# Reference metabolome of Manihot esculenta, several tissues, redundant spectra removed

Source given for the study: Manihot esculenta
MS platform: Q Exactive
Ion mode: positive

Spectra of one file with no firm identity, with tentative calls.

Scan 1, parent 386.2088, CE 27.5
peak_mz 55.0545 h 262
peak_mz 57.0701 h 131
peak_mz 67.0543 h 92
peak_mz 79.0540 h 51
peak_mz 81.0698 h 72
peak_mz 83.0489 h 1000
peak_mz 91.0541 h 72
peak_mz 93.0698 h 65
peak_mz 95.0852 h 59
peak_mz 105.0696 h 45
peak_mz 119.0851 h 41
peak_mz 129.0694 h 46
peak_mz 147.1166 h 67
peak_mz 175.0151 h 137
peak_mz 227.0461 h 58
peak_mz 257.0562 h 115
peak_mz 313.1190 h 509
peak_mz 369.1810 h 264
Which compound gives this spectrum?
Tentative composition C19H33NO5P+. (p = 0.64).
Peak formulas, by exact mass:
  m/z 369.1810 C19H30O5P+ loss of NH3
  m/z 313.1190 C15H22O5P+ loss of C4H11N
  m/z 257.0562 C11H14O5P+ loss of C8H19N
  m/z 227.0461 C10H12O4P+ loss of C9H21NO
  m/z 175.0151 C6H8O4P+
  m/z 147.1166 C11H15+
  m/z 129.0694 C10H9+
  m/z 119.0851 C9H11+
  m/z 105.0696 C8H9+
  m/z 95.0852 C7H11+
  m/z 93.0698 C7H9+
  m/z 91.0541 C7H7+
  m/z 83.0489 C5H7O+
  m/z 81.0698 C6H9+
  m/z 79.0540 C6H7+
  m/z 67.0543 C5H7+
  m/z 57.0701 C4H9+
  m/z 55.0545 C4H7+

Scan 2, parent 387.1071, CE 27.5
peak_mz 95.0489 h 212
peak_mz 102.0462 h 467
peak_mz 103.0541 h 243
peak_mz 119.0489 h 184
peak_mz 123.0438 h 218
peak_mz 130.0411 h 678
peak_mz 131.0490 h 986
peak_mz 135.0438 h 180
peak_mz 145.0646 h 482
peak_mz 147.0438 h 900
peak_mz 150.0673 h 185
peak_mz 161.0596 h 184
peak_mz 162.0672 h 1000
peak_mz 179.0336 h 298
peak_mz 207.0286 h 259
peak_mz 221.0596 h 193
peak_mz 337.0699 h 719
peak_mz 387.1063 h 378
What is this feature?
[M+H]+ of C20H18O8; a weak lead is Cleomiscosin B, COc1cc(C2Oc3c(c(OC)cc4ccc(=O)oc34)OC2CO)ccc1O or something close to it. Class: Coumarinolignans. (p = 0.53).
Chance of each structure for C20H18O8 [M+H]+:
  Cleomiscosin B, COc1cc(C2Oc3c(c(OC)cc4ccc(=O)oc34)OC2CO)ccc1O (0.39)
  Cleomiscosin A, COc1cc(C2Oc3c(OC)cc4ccc(=O)oc4c3OC2CO)ccc1O (0.35)
  none of these (0.26)
Peak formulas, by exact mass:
  m/z 387.1063 C20H19O8+ (precursor)
  m/z 337.0699 C19H13O6+ loss of CH6O2
  m/z 221.0596 C15H9O2+ loss of C5H10O6
  m/z 207.0286 C10H7O5+ loss of C10H12O3
  m/z 179.0336 C9H7O4+
  m/z 162.0672 C10H10O2+•
  m/z 161.0596 C10H9O2+
  m/z 150.0673 C9H10O2+•
  m/z 147.0438 C9H7O2+
  m/z 145.0646 C10H9O+
  m/z 135.0438 C8H7O2+
  m/z 131.0490 C9H7O+
  m/z 130.0411 C9H6O+•
  m/z 123.0438 C7H7O2+
  m/z 119.0489 C8H7O+
  m/z 103.0541 C8H7+
  m/z 102.0462 C8H6+•
  m/z 95.0489 C6H7O+

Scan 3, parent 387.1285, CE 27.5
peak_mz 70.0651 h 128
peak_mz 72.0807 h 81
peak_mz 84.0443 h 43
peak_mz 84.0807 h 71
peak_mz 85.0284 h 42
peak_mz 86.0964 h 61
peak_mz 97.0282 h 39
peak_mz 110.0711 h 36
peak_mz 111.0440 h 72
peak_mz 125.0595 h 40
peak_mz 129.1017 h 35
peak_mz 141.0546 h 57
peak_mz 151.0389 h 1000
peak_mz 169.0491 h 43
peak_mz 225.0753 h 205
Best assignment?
Mass differences fit C6H10O5 to 225.0753. By mass alone: 141.0546 C7H9O3+, 111.0440 C6H7O2+, 86.0964 C5H12N+, 84.0807 C5H10N+, 72.0807 C4H10N+, 70.0651 C4H8N+.

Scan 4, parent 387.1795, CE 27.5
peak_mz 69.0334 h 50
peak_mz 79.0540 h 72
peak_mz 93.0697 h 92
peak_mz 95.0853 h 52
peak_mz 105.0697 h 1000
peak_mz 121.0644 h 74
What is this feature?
Tentatively Cc1ccc(C2OC3COC(c4ccc(C)cc4)OC3C(C(O)CO)O2)cc1 (C22H26O6, [M+H]+). (p = 0.63).
Chance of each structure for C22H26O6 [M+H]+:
  Cc1ccc(C2OC3COC(c4ccc(C)cc4)OC3C(C(O)CO)O2)cc1 (0.63)
  Cc1ccccc1C1OC2COC(c3ccccc3C)OC2C(C(O)CO)O1 (0.03)
  none of these (0.34)
Peak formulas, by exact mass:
  m/z 121.0644 C8H9O+
  m/z 105.0697 C8H9+
  m/z 95.0853 C7H11+
  m/z 93.0697 C7H9+
  m/z 79.0540 C6H7+
  m/z 69.0334 C4H5O+

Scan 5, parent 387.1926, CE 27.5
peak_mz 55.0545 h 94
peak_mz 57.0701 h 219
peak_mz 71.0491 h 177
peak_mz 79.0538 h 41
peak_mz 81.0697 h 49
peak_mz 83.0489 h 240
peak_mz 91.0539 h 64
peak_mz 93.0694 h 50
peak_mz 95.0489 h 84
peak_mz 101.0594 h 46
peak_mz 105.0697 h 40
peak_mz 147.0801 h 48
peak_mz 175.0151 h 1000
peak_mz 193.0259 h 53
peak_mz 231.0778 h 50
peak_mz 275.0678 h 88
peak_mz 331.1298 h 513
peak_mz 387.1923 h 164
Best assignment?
Tentative composition C21H27N2O5+.

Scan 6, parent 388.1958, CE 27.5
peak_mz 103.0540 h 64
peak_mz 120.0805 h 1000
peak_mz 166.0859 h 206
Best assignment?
Formula candidates: C18H30NO8+ 0.84. If right, neutral C18H26O8, [M+NH4]+. If C18H30NO8+: assigned ions: 166.0859 C9H12NO2+, 103.0540 C8H7+.

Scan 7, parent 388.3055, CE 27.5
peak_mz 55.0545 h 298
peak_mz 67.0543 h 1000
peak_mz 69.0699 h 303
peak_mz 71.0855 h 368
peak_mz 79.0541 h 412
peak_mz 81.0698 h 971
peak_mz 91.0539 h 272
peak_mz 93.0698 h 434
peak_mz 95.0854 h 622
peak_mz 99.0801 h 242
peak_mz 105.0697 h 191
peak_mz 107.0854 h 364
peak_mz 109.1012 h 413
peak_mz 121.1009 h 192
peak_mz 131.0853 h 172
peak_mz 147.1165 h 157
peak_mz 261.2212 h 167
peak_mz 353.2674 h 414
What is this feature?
C21H42NO5+; most likely C21H38O5 as [M+NH4]+. No structure assigned. (p = 0.97).
Peak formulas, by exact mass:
  m/z 353.2674 C21H37O4+ loss of H2O + NH3
  m/z 261.2212 C18H29O+ loss of C3H13NO4
  m/z 147.1165 C11H15+
  m/z 131.0853 C10H11+
  m/z 121.1009 C9H13+
  m/z 109.1012 C8H13+
  m/z 107.0854 C8H11+
  m/z 105.0697 C8H9+
  m/z 99.0801 C6H11O+
  m/z 95.0854 C7H11+
  m/z 93.0698 C7H9+
  m/z 91.0539 C7H7+
  m/z 81.0698 C6H9+
  m/z 79.0541 C6H7+
  m/z 71.0855 C5H11+
  m/z 69.0699 C5H9+
  m/z 67.0543 C5H7+
  m/z 55.0545 C4H7+

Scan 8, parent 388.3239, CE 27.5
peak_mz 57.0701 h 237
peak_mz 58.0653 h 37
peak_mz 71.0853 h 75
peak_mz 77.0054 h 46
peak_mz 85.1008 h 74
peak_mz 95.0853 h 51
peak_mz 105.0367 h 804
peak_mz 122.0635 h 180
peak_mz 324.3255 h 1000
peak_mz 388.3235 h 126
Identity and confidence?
Formula candidates: C22H46NO2S+ 0.75. If right, neutral C22H45NO2S, [M+H]+. If C22H46NO2S+: peaks explained: 324.3255 C21H42NO+, 122.0635 C4H12NOS+, 105.0367 C4H9OS+, 95.0853 C7H11+, 85.1008 C6H13+, 77.0054 C2H5OS+, 71.0853 C5H11+, 57.0701 C4H9+.

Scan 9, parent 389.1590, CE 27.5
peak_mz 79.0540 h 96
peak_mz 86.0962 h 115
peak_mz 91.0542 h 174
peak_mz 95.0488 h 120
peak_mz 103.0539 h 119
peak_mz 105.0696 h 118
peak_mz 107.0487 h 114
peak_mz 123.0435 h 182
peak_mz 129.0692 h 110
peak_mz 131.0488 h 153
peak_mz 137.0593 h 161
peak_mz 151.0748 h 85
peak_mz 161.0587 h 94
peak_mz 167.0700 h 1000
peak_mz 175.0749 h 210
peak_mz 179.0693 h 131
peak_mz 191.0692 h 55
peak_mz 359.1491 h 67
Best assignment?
By mass alone: 129.0692 C10H9+, 123.0435 C7H7O2+, 107.0487 C7H7O+, 105.0696 C8H9+, 103.0539 C8H7+, 95.0488 C6H7O+, 91.0542 C7H7+, 86.0962 C5H12N+, 79.0540 C6H7+. Often a marker: 91.0542 (benzyl or tropylium); isomers are possible.

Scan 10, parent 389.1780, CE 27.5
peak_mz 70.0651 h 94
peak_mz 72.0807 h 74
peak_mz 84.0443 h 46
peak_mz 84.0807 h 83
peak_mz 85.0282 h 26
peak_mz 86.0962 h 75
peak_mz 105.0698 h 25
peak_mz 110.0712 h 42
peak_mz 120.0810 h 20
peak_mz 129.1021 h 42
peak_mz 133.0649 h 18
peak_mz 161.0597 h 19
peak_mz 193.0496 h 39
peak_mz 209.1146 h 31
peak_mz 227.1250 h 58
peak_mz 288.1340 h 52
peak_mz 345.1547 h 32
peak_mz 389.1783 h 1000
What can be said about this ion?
Mass differences fit C6H10O5 to 227.1250, C6H12O6 to 209.1146. By mass alone: 129.1021 C6H13N2O+, 120.0810 C8H10N+, 110.0712 C5H8N3+, 105.0698 C8H9+, 86.0962 C5H12N+, 85.0282 C4H5O2+, 84.0807 C5H10N+, 84.0443 C4H6NO+, 72.0807 C4H10N+, 70.0651 C4H8N+. Often a marker: 120.0810 (phenylalanine immonium), 110.0712 (histidine immonium), 86.0962 (leucine or isoleucine immonium); isomers are possible.

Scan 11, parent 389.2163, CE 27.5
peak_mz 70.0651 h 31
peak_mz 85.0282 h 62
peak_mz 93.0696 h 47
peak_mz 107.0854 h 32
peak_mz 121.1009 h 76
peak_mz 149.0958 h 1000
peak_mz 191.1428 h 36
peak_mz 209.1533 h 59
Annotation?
C19H33O8+; most likely C19H32O8 as [M+H]+. No structure assigned. (p = 0.85).
Peak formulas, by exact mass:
  m/z 209.1533 C13H21O2+ loss of C6H12O6
  m/z 149.0958 C10H13O+
  m/z 121.1009 C9H13+
  m/z 93.0696 C7H9+
  m/z 85.0282 C4H5O2+

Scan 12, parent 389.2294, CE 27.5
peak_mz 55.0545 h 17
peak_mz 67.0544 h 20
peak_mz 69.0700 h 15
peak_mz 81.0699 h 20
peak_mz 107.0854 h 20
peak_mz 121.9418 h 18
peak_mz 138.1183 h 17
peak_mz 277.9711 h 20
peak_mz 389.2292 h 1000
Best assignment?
Tentative composition C21H34NaO5+. (p = 0.51).
Peak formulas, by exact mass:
  m/z 389.2292 C21H34NaO5+ (precursor)
  m/z 107.0854 C8H11+
  m/z 81.0699 C6H9+
  m/z 69.0700 C5H9+
  m/z 67.0544 C5H7+
  m/z 55.0545 C4H7+

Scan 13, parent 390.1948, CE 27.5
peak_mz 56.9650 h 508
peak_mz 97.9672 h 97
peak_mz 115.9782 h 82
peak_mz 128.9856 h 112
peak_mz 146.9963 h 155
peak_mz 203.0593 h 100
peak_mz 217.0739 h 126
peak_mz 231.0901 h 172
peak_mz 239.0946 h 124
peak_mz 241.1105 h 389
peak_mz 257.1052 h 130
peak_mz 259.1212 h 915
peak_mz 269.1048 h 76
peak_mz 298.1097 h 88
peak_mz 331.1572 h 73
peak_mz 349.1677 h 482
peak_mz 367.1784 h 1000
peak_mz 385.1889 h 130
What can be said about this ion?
Reads as metal adduct ion. (p = 0.61)

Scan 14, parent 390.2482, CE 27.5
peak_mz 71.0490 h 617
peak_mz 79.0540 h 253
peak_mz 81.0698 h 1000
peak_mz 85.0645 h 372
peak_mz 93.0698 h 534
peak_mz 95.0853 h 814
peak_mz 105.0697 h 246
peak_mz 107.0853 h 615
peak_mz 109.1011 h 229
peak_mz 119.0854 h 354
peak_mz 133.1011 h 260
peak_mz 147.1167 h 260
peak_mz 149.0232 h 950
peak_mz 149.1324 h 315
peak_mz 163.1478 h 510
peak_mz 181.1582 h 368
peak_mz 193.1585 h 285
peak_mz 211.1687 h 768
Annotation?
Tentative composition C19H36NO7+. The call may need more than this one scan. (p = 0.57).
Peak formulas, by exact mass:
  m/z 211.1687 C13H23O2+ loss of C6H13NO5
  m/z 193.1585 C13H21O+ loss of C6H15NO6
  m/z 181.1582 C12H21O+
  m/z 163.1478 C12H19+
  m/z 149.1324 C11H17+
  m/z 149.0232 C8H5O3+
  m/z 147.1167 C11H15+
  m/z 133.1011 C10H13+
  m/z 119.0854 C9H11+
  m/z 109.1011 C8H13+
  m/z 107.0853 C8H11+
  m/z 105.0697 C8H9+
  m/z 95.0853 C7H11+
  m/z 93.0698 C7H9+
  m/z 85.0645 C5H9O+
  m/z 81.0698 C6H9+
  m/z 79.0540 C6H7+
  m/z 71.0490 C4H7O+

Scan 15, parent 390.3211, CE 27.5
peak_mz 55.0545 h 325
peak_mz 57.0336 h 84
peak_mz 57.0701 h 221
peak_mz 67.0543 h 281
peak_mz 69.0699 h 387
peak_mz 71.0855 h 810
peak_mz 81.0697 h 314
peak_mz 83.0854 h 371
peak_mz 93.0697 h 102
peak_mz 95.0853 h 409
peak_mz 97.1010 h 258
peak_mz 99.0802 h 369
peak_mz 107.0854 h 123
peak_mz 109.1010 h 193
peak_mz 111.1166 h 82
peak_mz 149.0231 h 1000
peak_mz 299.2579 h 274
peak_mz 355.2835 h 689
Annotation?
C21H44NO5+; most likely C21H40O5 as [M+NH4]+. No structure assigned. (p = 0.96).
Peak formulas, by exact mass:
  m/z 355.2835 C21H39O4+ loss of H2O + NH3
  m/z 299.2579 C18H35O3+ loss of C3H9NO2
  m/z 111.1166 C8H15+
  m/z 109.1010 C8H13+
  m/z 107.0854 C8H11+
  m/z 99.0802 C6H11O+
  m/z 97.1010 C7H13+
  m/z 95.0853 C7H11+
  m/z 93.0697 C7H9+
  m/z 83.0854 C6H11+
  m/z 81.0697 C6H9+
  m/z 71.0855 C5H11+
  m/z 69.0699 C5H9+
  m/z 67.0543 C5H7+
  m/z 57.0701 C4H9+
  m/z 57.0336 C3H5O+
  m/z 55.0545 C4H7+

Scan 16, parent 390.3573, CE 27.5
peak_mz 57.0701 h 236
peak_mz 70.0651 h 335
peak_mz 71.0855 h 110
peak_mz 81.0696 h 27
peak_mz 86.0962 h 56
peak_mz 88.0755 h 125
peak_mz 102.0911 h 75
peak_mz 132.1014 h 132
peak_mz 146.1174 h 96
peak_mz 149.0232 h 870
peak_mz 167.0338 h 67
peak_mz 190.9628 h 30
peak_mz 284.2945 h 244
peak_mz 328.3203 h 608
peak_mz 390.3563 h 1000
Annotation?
Ion formula C22H48NO4+; adduct and structure open. Class: Organonitrogen compounds. (p = 0.94).
Peak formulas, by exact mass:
  m/z 390.3563 C22H48NO4+ (precursor)
  m/z 328.3203 C20H42NO2+ loss of C2H6O2
  m/z 284.2945 C18H38NO+ loss of C4H10O3
  m/z 146.1174 C7H16NO2+
  m/z 132.1014 C6H14NO2+
  m/z 102.0911 C5H12NO+
  m/z 88.0755 C4H10NO+
  m/z 86.0962 C5H12N+
  m/z 71.0855 C5H11+
  m/z 70.0651 C4H8N+
  m/z 57.0701 C4H9+

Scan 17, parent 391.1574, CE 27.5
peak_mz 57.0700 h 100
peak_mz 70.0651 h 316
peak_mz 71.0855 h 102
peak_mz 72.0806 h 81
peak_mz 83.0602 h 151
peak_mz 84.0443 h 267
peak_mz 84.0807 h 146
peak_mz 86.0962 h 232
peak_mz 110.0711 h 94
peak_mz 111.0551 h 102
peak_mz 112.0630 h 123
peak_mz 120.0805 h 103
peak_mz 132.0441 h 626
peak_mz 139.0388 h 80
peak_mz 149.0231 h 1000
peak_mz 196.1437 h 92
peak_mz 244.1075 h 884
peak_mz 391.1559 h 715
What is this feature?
By mass alone: 139.0388 C7H7O3+, 120.0805 C8H10N+, 111.0551 C5H7N2O+, 110.0711 C5H8N3+, 86.0962 C5H12N+, 84.0807 C5H10N+, 84.0443 C4H6NO+, 83.0602 C4H7N2+, 72.0806 C4H10N+, 71.0855 C5H11+, 70.0651 C4H8N+, 57.0700 C4H9+. Often a marker: 86.0962 (leucine or isoleucine immonium), 84.0443 (glutamate or glutamine fragment), 70.0651 (proline immonium); isomers are possible.

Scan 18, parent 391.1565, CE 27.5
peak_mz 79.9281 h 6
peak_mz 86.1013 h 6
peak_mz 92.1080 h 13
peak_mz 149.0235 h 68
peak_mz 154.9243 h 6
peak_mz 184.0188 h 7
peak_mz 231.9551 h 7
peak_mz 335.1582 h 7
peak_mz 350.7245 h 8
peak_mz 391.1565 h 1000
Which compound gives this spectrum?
Formula candidates: C21H27O5S+ 0.11.

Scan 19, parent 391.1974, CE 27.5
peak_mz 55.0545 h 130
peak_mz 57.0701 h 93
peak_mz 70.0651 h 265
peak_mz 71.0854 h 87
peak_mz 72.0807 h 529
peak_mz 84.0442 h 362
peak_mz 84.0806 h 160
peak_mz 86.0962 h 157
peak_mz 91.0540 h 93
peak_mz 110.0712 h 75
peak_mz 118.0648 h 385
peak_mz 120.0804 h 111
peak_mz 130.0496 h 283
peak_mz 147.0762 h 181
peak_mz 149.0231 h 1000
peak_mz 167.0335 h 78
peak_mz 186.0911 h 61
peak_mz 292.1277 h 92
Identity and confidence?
C19H27N4O5+; most likely C19H26N4O5 as [M+H]+. No structure assigned. (p = 0.82).
Peak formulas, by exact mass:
  m/z 292.1277 C14H18N3O4+ loss of C5H9NO
  m/z 186.0911 C12H12NO+
  m/z 167.0335 C8H7O4+
  m/z 149.0231 C8H5O3+
  m/z 147.0762 C5H11N2O3+
  m/z 130.0496 C5H8NO3+
  m/z 120.0804 C8H10N+
  m/z 118.0648 C8H8N+
  m/z 110.0712 C5H8N3+
  m/z 91.0540 C7H7+
  m/z 86.0962 C5H12N+
  m/z 84.0806 C5H10N+
  m/z 84.0442 C4H6NO+
  m/z 72.0807 C4H10N+
  m/z 71.0854 C5H11+
  m/z 70.0651 C4H8N+
  m/z 57.0701 C4H9+
  m/z 55.0545 C4H7+

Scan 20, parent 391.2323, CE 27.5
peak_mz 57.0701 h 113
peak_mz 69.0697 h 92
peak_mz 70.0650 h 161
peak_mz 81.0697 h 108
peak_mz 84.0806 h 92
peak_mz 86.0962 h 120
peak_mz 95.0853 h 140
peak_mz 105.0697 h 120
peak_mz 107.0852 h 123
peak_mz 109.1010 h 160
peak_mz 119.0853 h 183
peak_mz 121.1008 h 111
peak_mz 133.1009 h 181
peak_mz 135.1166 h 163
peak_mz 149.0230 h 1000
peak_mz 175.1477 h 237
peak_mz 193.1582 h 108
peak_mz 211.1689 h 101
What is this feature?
Mass differences fit C6H12O6 to 211.1689. By mass alone: 135.1166 C10H15+, 133.1009 C10H13+, 121.1008 C9H13+, 119.0853 C9H11+, 109.1010 C8H13+, 107.0852 C8H11+, 105.0697 C8H9+, 95.0853 C7H11+, 86.0962 C5H12N+, 84.0806 C5H10N+, 81.0697 C6H9+, 70.0650 C4H8N+, 69.0697 C5H9+, 57.0701 C4H9+. Often a marker: 70.0650 (proline immonium); isomers are possible.

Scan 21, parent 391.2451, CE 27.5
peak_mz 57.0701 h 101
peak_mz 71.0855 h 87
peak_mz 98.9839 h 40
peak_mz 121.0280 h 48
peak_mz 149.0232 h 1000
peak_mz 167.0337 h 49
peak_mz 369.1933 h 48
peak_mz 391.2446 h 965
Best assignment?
Tentative composition C21H36NaO5+. The call may need more than this one scan. (p = 0.62).
Chance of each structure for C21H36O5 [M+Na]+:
  1,2r-diacetoxy-4r-hydroxy-n-heptadeca-16-yne, C#CCCCCCCCCCCCC(O)CC(COC(C)=O)OC(C)=O (0.05)
  [(2R,4R)-2-acetyloxy-1-hydroxyheptadec-16-yn-4-yl] acetate, C#CCCCCCCCCCCCC(CC(CO)OC(C)=O)OC(C)=O (0.05)
  none of these (0.90)
Peak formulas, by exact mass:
  m/z 391.2446 C21H36NaO5+ (precursor)
  m/z 167.0337 C8H7O4+
  m/z 149.0232 C8H5O3+
  m/z 121.0280 C7H5O2+
  m/z 71.0855 C5H11+
  m/z 57.0701 C4H9+

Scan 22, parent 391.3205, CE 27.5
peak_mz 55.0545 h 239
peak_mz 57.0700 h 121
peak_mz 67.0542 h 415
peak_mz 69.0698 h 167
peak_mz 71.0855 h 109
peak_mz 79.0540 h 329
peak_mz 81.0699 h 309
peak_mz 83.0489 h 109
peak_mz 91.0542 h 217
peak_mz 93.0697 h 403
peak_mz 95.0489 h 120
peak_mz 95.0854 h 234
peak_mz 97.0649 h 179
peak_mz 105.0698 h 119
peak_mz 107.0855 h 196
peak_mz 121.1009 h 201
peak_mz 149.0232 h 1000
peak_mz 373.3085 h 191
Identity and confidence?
Ion formula C25H43O3+; adduct and structure open. (p = 0.96).
Chance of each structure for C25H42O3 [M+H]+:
  5-(hydroxymethyl)-3-icos-19-en-11-ynyloxolan-2-one, C=CCCCCCCC#CCCCCCCCCCCC1CC(CO)OC1=O (0.08)
  OCC#CC#CC(O)CCCCCCCCCC=CCCCCCCCCO (in silico) (0.06)
  4-hydroxy-3-icos-19-en-11-ynyl-5-methyloxolan-2-one, C=CCCCCCCC#CCCCCCCCCCCC1C(=O)OC(C)C1O (0.06)
  none of these (0.80)
Peak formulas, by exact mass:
  m/z 373.3085 C25H41O2+ loss of H2O
  m/z 121.1009 C9H13+
  m/z 107.0855 C8H11+
  m/z 105.0698 C8H9+
  m/z 97.0649 C6H9O+
  m/z 95.0854 C7H11+
  m/z 95.0489 C6H7O+
  m/z 93.0697 C7H9+
  m/z 91.0542 C7H7+
  m/z 83.0489 C5H7O+
  m/z 81.0699 C6H9+
  m/z 79.0540 C6H7+
  m/z 71.0855 C5H11+
  m/z 69.0698 C5H9+
  m/z 67.0542 C5H7+
  m/z 57.0700 C4H9+
  m/z 55.0545 C4H7+

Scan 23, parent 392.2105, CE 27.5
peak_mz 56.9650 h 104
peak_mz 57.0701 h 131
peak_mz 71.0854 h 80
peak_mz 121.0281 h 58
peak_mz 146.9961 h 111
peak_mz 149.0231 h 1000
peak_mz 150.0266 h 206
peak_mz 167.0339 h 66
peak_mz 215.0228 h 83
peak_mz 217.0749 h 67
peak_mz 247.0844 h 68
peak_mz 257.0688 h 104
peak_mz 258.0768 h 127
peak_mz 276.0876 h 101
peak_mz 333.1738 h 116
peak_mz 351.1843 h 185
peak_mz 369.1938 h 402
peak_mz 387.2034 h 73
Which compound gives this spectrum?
Likely calcium adduct ion: CaC17H37N2O3Cl+. (p = 0.51)

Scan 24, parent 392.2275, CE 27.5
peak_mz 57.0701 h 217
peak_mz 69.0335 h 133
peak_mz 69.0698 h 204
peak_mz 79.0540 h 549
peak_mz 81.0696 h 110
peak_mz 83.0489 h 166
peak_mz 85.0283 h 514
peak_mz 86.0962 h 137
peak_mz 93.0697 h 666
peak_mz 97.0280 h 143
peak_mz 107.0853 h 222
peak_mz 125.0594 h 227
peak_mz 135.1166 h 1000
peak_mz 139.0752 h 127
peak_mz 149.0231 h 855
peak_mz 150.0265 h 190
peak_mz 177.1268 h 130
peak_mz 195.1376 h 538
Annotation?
Likely CCC=CCC1C(CC(=O)O)CCC1OC1OC(CO)C(O)C(O)C1O or a close isomer (C18H30O8, [M+NH4]+). (p = 0.71).
Chance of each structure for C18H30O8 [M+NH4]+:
  CCC=CCC1C(CC(=O)O)CCC1OC1OC(CO)C(O)C(O)C1O (0.36)
  CCC=CCC1CCC(OC2OC(CO)C(O)C(O)C2O)C1CC(=O)O (0.06)
  none of these (0.58)
Peak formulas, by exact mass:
  m/z 195.1376 C12H19O2+ loss of C6H15NO6
  m/z 177.1268 C12H17O+
  m/z 149.0231 C8H5O3+
  m/z 139.0752 C8H11O2+
  m/z 135.1166 C10H15+
  m/z 125.0594 C7H9O2+
  m/z 107.0853 C8H11+
  m/z 97.0280 C5H5O2+
  m/z 93.0697 C7H9+
  m/z 85.0283 C4H5O2+
  m/z 83.0489 C5H7O+
  m/z 81.0696 C6H9+
  m/z 79.0540 C6H7+
  m/z 69.0698 C5H9+
  m/z 69.0335 C4H5O+
  m/z 57.0701 C4H9+

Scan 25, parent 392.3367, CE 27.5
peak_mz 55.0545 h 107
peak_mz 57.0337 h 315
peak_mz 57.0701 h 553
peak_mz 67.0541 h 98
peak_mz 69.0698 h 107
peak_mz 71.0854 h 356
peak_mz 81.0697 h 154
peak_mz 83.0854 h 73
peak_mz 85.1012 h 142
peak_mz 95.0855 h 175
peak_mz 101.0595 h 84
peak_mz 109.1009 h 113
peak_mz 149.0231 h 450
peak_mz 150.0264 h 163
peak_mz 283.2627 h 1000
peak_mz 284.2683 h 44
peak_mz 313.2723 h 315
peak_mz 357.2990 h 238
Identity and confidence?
Mass differences fit H2O + NH3 to 357.2990. By mass alone: 109.1009 C8H13+, 101.0595 C5H9O2+, 95.0855 C7H11+, 85.1012 C6H13+, 83.0854 C6H11+, 81.0697 C6H9+, 71.0854 C5H11+, 69.0698 C5H9+, 67.0541 C5H7+, 57.0701 C4H9+, 57.0337 C3H5O+, 55.0545 C4H7+.
